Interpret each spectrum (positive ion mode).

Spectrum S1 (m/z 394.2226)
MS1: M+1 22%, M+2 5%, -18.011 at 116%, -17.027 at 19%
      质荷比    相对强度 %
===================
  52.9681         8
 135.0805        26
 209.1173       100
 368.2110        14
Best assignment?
[M+NH4]+ of C21H28O6; probably Bisphenol A bis(2,3-dihydroxypropyl) ether, CC(C)(c1ccc(OCC(O)CO)cc1)c1ccc(OCC(O)CO)cc1 or a near isomer. Class: Benzene and substituted derivatives. Observed at 292 s.
Candidates for C21H28O6 [M+NH4]+, with the chance of each: 0.48 Bisphenol A bis(2,3-dihydroxypropyl) ether, CC(C)(c1ccc(OCC(O)CO)cc1)c1ccc(OCC(O)CO)cc1 | 0.52 none of these

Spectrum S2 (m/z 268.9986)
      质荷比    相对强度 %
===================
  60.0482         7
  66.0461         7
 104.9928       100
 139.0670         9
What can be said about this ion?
Probably not a sample metabolite as such: salt cluster ion, C6H9O6Na4+. A better scan would help confirm this. The spectrum may be mixed. Observed at 291 s.

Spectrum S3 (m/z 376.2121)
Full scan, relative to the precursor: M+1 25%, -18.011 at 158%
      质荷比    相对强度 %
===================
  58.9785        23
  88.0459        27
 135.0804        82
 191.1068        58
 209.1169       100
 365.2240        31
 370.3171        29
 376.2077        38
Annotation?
The ion is C21H30NO5+. A better scan would help confirm this. Observed at 290 s.

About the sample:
Sample origin: Homo sapiens
Instrument: Thermo Scientific Q Exactive Orbitrap
Study design: Phase I dose-escalation trial of intracerebroventricular transplantation of allogeneic neural stem cells in patients with secondary progressive multiple sclerosis. CSF was profiled by metabolomics and lipidomics at run-in and at follow-up times after transplantation to see time and dose responses.
Method: lipidomics positive mode
Material: cerebrospinal fluid
Treatment: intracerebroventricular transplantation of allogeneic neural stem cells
Clinical group: secondary progressive multiple sclerosis
Time: run-in start (before transplantation)
Dataset: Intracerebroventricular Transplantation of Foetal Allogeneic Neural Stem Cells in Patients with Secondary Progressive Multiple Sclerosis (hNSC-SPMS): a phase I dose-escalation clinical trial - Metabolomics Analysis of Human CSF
